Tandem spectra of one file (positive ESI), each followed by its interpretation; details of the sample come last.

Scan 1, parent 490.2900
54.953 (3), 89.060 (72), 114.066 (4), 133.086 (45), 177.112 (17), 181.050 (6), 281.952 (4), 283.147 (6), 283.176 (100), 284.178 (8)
Small ions: 89.060 C4H9O2+. Commonly read as 89.060 (polyethylene glycol unit), though other structures fit. Candidate ion formulas, none certain: C24H45NO7P+ 0.08. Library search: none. Retention 1.5 min.

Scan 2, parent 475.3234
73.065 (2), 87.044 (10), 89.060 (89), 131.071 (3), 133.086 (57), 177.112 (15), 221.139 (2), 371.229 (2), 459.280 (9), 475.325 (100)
Tentatively O=C1CCCCCNC(=O)CCCCCNC(=O)CCCCCNC(=O)CCCCCN1 (C24H44N4O4, [M+Na]+). This ion alone may not settle the call. Estimated probability 0.70. Retention 2.1 min.
Assigned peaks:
87.044: C4H7O2+
475.325: C24H44N4NaO4+ (precursor)

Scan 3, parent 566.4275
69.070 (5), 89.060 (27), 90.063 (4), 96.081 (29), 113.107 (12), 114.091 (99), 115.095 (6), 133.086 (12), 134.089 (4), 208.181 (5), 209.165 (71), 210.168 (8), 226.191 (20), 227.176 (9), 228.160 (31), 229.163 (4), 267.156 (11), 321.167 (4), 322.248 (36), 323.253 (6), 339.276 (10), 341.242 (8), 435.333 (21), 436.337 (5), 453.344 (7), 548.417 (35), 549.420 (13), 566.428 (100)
Tentatively O=C1CCCCCNC(=O)CCCCCNC(=O)CCCCCNC(=O)CCCCCNC(=O)CCCCCN1 (C30H55N5O5, [M+H]+). Estimated probability 0.56. Retention 2.2 min.
Chance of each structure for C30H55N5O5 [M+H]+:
O=C1CCCCCNC(=O)CCCCCNC(=O)CCCCCNC(=O)CCCCCNC(=O)CCCCCN1 (0.56)
none of these (0.44)
Assigned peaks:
69.070: C5H9+
96.081: C6H10N+
113.107: C6H13N2+
114.091: C6H12NO+
208.181: C12H22N3+
209.165: C12H21N2O+
226.191: C12H24N3O+
227.176: C12H23N2O2+
228.160: C12H22NO3+
267.156: C13H21N3O3+•
322.248: C18H32N3O2+
339.276: C18H35N4O2+
435.333: C24H43N4O3+ loss of C6H13NO2
453.344: C24H45N4O4+ loss of C6H11NO
548.417: C30H54N5O4+ loss of H2O
566.428: C30H56N5O5+ (precursor)

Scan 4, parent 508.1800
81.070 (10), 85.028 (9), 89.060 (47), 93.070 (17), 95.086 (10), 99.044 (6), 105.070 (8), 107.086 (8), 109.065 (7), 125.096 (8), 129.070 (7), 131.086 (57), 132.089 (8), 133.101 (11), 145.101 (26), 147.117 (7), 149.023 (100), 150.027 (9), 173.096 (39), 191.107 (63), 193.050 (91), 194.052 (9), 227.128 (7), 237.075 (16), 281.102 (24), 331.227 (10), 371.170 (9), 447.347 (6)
Best ion formula, uncertain: C24H30NO11+. Estimated probability 0.56. Retention 2.9 min.
Chance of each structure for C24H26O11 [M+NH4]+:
O=C(O)c1ccccc1C(=O)OCCOCCOCCOCCOC(=O)c1ccccc1C(=O)O (0.05)
O=C(O)c1ccccc1C(=O)OCCOCCOC(=O)c1ccccc1C(=O)OCCOCCO (in silico) (0.05)
O=C(OCCO)c1ccc(C(=O)OCCOC(=O)c2ccc(C(=O)OCCOCCO)cc2)cc1 (0.04)
none of these (0.86)
Assigned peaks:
81.070: C6H9+
85.028: C4H5O2+
89.060: C4H9O2+
93.070: C7H9+
95.086: C7H11+
99.044: C5H7O2+
105.070: C8H9+
107.086: C8H11+
109.065: C7H9O+
125.096: C8H13O+
129.070: C10H9+
131.086: C10H11+
133.101: C10H13+
145.101: C11H13+
147.117: C11H15+
149.023: C8H5O3+
173.096: C12H13O+
191.107: C12H15O2+
193.050: C10H9O4+
227.128: C12H19O4+
237.075: C12H13O5+
281.102: C14H17O6+
371.170: C18H27O8+ loss of C6H3NO3

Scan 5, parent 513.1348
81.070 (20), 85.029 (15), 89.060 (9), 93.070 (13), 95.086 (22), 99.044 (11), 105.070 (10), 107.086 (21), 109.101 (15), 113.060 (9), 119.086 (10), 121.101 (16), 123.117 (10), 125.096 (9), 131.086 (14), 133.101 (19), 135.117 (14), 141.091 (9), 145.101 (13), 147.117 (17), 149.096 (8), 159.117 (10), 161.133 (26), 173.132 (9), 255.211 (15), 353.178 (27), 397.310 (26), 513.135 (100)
Small ions: 173.132 C13H17+, 161.133 C12H17+, 159.117 C12H15+, 147.117 C11H15+, 145.101 C11H13+, 135.117 C10H15+, 133.101 C10H13+, 131.086 C10H11+, 125.096 C8H13O+, 123.117 C9H15+, 121.101 C9H13+, 119.086 C9H11+, 109.101 C8H13+, 107.086 C8H11+, 105.070 C8H9+, 95.086 C7H11+, 93.070 C7H9+, 89.060 C4H9O2+, 85.029 C4H5O2+, 81.070 C6H9+. Commonly read as 89.060 (polyethylene glycol unit), though other structures fit. Formula: undetermined. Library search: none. Retention 2.9 min.

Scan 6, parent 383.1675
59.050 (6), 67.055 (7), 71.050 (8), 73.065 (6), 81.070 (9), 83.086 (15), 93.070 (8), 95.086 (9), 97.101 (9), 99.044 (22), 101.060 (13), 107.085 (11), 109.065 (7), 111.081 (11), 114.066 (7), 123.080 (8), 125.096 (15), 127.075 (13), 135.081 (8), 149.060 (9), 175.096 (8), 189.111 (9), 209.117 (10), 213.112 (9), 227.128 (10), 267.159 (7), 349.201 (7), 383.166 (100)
Small ions: 107.085 C8H11+, 97.101 C7H13+, 95.086 C7H11+, 93.070 C7H9+, 83.086 C6H11+, 81.070 C6H9+, 73.065 C4H9O+, 71.050 C4H7O+, 67.055 C5H7+, 59.050 C3H7O+. Candidate ion formulas, none certain: C19H27O8+ 0.23. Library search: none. Retention 2.9 min.

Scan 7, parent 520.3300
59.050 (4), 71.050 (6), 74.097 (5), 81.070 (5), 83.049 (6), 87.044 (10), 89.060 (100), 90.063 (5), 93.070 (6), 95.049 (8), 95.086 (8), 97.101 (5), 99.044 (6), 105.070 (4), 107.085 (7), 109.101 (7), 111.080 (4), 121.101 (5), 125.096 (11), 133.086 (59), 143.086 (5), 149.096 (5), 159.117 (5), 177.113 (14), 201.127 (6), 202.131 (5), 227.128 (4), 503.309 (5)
[M+NH4]+ of C22H46O12; a weak lead is undecaethylene glycol, OCCOCCOCCOCCOCCOCCOCCOCCOCCOCCOCCO or something close to it. Class: Organooxygen compounds. Estimated probability 0.59. Retention 3.3 min.
Chance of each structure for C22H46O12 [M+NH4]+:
undecaethylene glycol, OCCOCCOCCOCCOCCOCCOCCOCCOCCOCCOCCO (0.36)
none of these (0.64)
Assigned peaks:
59.050: C3H7O+
71.050: C4H7O+
81.070: C6H9+
83.049: C5H7O+
87.044: C4H7O2+
89.060: C4H9O2+
93.070: C7H9+
95.049: C6H7O+
95.086: C7H11+
97.101: C7H13+
99.044: C5H7O2+
105.070: C8H9+
107.085: C8H11+
109.101: C8H13+
111.080: C7H11O+
121.101: C9H13+
125.096: C8H13O+
133.086: C6H13O3+
143.086: C11H11+
149.096: C10H13O+
159.117: C12H15+
177.113: C8H17O4+
201.127: C14H17O+
227.128: C12H19O4+
503.309: C22H47O12+ loss of NH3

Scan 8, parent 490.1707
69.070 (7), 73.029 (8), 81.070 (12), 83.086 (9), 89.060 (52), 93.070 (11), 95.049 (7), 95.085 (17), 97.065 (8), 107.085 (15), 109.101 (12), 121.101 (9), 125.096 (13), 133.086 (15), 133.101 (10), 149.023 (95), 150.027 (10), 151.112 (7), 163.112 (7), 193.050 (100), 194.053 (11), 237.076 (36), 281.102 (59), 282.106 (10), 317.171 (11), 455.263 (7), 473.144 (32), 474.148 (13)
Ion C24H28NO10+, likely [M+NH4]+ of C24H24O10; structure open. Class: Carboxylic acids and derivatives. Estimated probability 0.90. Retention 3.5 min.
Chance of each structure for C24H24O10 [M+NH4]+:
O=C1OCCOCCOC(=O)c2ccccc2C(=O)OCCOCCOC(=O)c2ccccc21 (0.30)
O=C1OCCOCCOC(=O)c2ccc(cc2)C(=O)OCCOCCOC(=O)c2ccc1cc2 (0.24)
none of these (0.46)
Assigned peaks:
69.070: C5H9+
73.029: C3H5O2+
81.070: C6H9+
83.086: C6H11+
89.060: C4H9O2+
93.070: C7H9+
95.049: C6H7O+
95.085: C7H11+
97.065: C6H9O+
107.085: C8H11+
109.101: C8H13+
121.101: C9H13+
125.096: C8H13O+
133.086: C6H13O3+
133.101: C10H13+
149.023: C8H5O3+
151.112: C10H15O+
163.112: C11H15O+
193.050: C10H9O4+
237.076: C12H13O5+
281.102: C14H17O6+
473.144: C24H25O10+ loss of NH3

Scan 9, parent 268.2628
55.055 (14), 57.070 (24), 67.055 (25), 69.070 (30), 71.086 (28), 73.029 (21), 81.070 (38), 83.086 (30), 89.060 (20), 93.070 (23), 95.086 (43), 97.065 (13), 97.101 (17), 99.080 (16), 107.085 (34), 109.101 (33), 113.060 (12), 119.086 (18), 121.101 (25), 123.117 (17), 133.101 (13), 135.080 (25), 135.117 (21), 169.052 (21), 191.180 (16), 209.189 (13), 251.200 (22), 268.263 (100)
Best ion formula, uncertain: C17H34NO+. Estimated probability 0.78. Retention 3.7 min.
Assigned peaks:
55.055: C4H7+
57.070: C4H9+
67.055: C5H7+
69.070: C5H9+ loss of C12H25NO
71.086: C5H11+ loss of C12H23NO
81.070: C6H9+ loss of C11H25NO
83.086: C6H11+ loss of C11H23NO
93.070: C7H9+ loss of C10H25NO
95.086: C7H11+ loss of C10H23NO
97.065: C6H9O+ loss of C11H25N
97.101: C7H13+ loss of C10H21NO
99.080: C6H11O+ loss of C11H23N
107.085: C8H11+ loss of C9H23NO
109.101: C8H13+ loss of C9H21NO
119.086: C9H11+ loss of C8H23NO
121.101: C9H13+ loss of C8H21NO
123.117: C9H15+ loss of C8H19NO
133.101: C10H13+ loss of C7H21NO
135.117: C10H15+ loss of C7H19NO
191.180: C14H23+ loss of C3H11NO
209.189: C14H25O+ loss of C3H9N
268.263: C17H34NO+ (precursor)

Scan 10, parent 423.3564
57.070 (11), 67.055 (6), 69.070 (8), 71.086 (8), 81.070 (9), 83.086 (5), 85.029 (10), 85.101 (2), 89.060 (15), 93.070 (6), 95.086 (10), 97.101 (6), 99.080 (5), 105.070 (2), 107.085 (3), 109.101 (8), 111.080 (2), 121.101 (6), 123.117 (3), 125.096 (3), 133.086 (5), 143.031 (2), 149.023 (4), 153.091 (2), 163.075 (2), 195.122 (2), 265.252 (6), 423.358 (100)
Small ions: 123.117 C9H15+, 121.101 C9H13+, 109.101 C8H13+, 107.085 C8H11+, 105.070 C8H9+, 97.101 C7H13+, 95.086 C7H11+, 93.070 C7H9+, 89.060 C4H9O2+, 85.101 C6H13+, 85.029 C4H5O2+, 83.086 C6H11+, 81.070 C6H9+, 71.086 C5H11+, 69.070 C5H9+, 67.055 C5H7+, 57.070 C4H9+. Commonly read as 89.060 (polyethylene glycol unit), though other structures fit. Formula: undetermined. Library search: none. Retention 4.1 min.

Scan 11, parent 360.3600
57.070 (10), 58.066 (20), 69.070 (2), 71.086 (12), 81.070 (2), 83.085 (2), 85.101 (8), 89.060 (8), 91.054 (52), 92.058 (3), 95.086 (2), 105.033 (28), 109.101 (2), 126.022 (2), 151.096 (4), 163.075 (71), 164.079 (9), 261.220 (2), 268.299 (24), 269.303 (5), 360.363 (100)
[M]+ of C25H46N: Cetalkonium, CCCCCCCCCCCCCCCC[N+](C)(C)Cc1ccccc1, or an isomer much like it. Class: Benzene and substituted derivatives. Estimated probability 0.95. Retention 5.0 min.
Chance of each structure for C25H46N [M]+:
Cetalkonium, CCCCCCCCCCCCCCCC[N+](C)(C)Cc1ccccc1 (0.95)
none of these (0.05)
Assigned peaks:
57.070: C4H9+
58.066: C3H8N+
71.086: C5H11+
85.101: C6H13+
91.054: C7H7+
268.299: C18H38N+ loss of C7H8
360.363: C25H46N+ (precursor)

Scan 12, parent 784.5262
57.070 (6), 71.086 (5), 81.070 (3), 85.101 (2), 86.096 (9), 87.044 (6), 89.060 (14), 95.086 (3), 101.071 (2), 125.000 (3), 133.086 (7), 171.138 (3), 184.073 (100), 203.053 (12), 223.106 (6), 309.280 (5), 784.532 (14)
Small ions: 89.060 C4H9O2+, 87.044 C4H7O2+, 86.096 C5H12N+, 71.086 C5H11+, 57.070 C4H9+. Formula: undetermined. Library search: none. Retention 5.4 min.

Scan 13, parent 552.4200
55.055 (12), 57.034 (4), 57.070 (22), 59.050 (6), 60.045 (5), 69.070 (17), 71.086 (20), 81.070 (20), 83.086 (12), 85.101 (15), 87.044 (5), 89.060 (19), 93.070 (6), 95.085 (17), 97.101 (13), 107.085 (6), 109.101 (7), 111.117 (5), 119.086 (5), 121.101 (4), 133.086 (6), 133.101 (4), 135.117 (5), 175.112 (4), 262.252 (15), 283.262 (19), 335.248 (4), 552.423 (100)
Small ions: 135.117 C10H15+, 133.101 C10H13+, 121.101 C9H13+, 119.086 C9H11+, 111.117 C8H15+, 109.101 C8H13+, 107.085 C8H11+, 97.101 C7H13+, 95.085 C7H11+, 93.070 C7H9+, 89.060 C4H9O2+, 87.044 C4H7O2+, 85.101 C6H13+, 83.086 C6H11+, 81.070 C6H9+, 71.086 C5H11+, 69.070 C5H9+, 60.045 C2H6NO+, 59.050 C3H7O+, 57.070 C4H9+, 57.034 C3H5O+, 55.055 C4H7+. Commonly read as 89.060 (polyethylene glycol unit), though other structures fit. Formula: undetermined. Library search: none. Retention 5.5 min.

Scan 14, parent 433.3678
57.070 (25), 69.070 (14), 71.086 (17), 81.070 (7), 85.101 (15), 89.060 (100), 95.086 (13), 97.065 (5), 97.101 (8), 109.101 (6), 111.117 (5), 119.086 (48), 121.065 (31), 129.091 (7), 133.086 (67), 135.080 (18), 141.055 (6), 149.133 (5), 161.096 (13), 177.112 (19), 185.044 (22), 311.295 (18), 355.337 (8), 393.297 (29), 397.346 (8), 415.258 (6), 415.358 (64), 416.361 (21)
Ion C28H49O3+, likely [M+H]+ of C28H48O3; structure open. Estimated probability 0.82. Retention 5.7 min.
Assigned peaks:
57.070: C4H9+
69.070: C5H9+
71.086: C5H11+
81.070: C6H9+
85.101: C6H13+
95.086: C7H11+
97.065: C6H9O+
97.101: C7H13+
109.101: C8H13+
111.117: C8H15+
119.086: C9H11+
121.065: C8H9O+
129.091: C7H13O2+
135.080: C9H11O+
141.055: C7H9O3+
149.133: C11H17+
161.096: C11H13O+
311.295: C20H39O2+ loss of C8H10O
355.337: C26H43+ loss of C2H6O3
397.346: C28H45O+ loss of 2 H2O
415.358: C28H47O2+ loss of H2O

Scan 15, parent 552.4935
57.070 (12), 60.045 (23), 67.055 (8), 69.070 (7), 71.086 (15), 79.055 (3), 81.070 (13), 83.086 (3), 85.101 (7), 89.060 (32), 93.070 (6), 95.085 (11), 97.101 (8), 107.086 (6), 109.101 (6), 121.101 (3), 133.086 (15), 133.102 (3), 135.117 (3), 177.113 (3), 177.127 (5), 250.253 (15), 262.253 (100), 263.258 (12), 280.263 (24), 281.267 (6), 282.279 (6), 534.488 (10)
Small ions: 109.101 C8H13+, 107.086 C8H11+, 97.101 C7H13+, 95.085 C7H11+, 93.070 C7H9+, 89.060 C4H9O2+, 85.101 C6H13+, 81.070 C6H9+, 71.086 C5H11+, 69.070 C5H9+, 67.055 C5H7+, 60.045 C2H6NO+, 57.070 C4H9+. Commonly read as 89.060 (polyethylene glycol unit), though other structures fit. Formula: undetermined. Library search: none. Retention 5.8 min.

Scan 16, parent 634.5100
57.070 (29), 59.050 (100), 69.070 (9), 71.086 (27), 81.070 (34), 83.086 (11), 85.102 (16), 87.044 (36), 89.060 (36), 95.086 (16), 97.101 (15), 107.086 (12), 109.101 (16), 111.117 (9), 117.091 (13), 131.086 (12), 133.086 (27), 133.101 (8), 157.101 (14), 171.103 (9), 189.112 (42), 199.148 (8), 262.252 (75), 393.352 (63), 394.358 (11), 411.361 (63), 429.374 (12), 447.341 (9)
Small ions: 171.103 C9H15O3+, 157.101 C12H13+, 133.101 C10H13+, 131.086 C10H11+, 117.091 C6H13O2+, 111.117 C8H15+, 109.101 C8H13+, 107.086 C8H11+, 97.101 C7H13+, 95.086 C7H11+, 89.060 C4H9O2+, 87.044 C4H7O2+, 85.102 C6H13+, 83.086 C6H11+, 81.070 C6H9+, 71.086 C5H11+, 69.070 C5H9+, 59.050 C3H7O+, 57.070 C4H9+. Commonly read as 89.060 (polyethylene glycol unit), though other structures fit. Formula: undetermined. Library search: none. Retention 6.2 min.

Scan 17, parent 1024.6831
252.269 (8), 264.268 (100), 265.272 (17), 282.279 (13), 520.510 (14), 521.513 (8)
Ion C52H98NO18+, likely [M+H]+ of C52H97NO18; structure open. Class: Sphingolipids. Estimated probability 0.97. Retention 6.3 min.
Chance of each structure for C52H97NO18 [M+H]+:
CCCCCCCCCCCCCC=CC(O)C(COC1OC(CO)C(OC2OC(CO)C(OC3OC(CO)C(O)C(O)C3O)C(O)C2O)C(O)C1O)NC(=O)CCCCCCCCCCCCCCC (0.30)
iGb3Cer d18:1/16:0, CCCCCCCCCCCCCC=CC(O)C(COC1OC(CO)C(OC2OC(CO)C(O)C(OC3OC(CO)C(O)C(O)C3O)C2O)C(O)C1O)NC(=O)CCCCCCCCCCCCCCC (0.16)
CCCCCCCCCCCCCC=CC(O)C(COC1OC(COC2OC(COC3OC(CO)C(O)C(O)C3O)C(O)C(O)C2O)C(O)C(O)C1O)NC(=O)CCCCCCCCCCCCCCC (0.07)
none of these (0.47)
Assigned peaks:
252.269: C17H34N+
264.268: C18H34N+
282.279: C18H36NO+

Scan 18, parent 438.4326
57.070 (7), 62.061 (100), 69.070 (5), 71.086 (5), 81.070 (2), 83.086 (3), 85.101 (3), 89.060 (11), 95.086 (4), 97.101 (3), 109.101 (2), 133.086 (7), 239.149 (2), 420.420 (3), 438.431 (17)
Candidate ion formulas, none certain: C28H56NO2+ 0.81. Under C28H56NO2+: assigned ions: 95.086 C7H11+, 71.086 C5H11+, 69.070 C5H9+, 62.061 C2H8NO+, 57.070 C4H9+. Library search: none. Retention 6.4 min.

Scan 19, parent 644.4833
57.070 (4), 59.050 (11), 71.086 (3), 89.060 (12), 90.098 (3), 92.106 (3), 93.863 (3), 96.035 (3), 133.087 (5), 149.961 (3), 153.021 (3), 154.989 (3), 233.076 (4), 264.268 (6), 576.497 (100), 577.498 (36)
Small ions: 133.087 C6H13O3+, 89.060 C4H9O2+, 59.050 C3H7O+. Formula: undetermined. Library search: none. Retention 6.7 min.

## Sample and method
Organism or sample type: Homo sapiens
MS platform: Q Exactive
This injection: material: feces; method: C18 reverse phase, positive ESI, Q Exactive; extract: ethanol-water (9:1); time: day 2
Repository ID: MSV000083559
